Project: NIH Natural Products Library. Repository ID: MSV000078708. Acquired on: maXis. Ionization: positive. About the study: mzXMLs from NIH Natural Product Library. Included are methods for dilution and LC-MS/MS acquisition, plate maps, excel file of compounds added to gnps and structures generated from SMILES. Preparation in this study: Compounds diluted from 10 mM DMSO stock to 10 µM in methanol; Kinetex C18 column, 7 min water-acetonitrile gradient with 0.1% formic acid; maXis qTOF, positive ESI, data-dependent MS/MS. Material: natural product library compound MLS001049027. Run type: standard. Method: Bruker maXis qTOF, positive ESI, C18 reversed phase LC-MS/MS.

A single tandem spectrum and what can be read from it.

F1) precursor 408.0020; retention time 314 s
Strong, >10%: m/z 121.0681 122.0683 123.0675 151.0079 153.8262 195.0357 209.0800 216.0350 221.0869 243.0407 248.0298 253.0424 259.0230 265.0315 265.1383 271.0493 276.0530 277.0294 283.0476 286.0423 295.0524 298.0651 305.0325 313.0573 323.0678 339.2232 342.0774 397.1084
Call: Candidate ion formulas, none certain: C15H10F3KN3O3S+ (score 0.79, explains 82%). The first would be C15H10F3N3O3S as [M+K]+. Assuming C15H10F3KN3O3S+: peaks explained: 323.0678 C15H10F3N2O3+, 298.0651 C15H9FN3O3+, 295.0524 C14H10F3N2S+, 283.0476 C14H10F2KN2+.
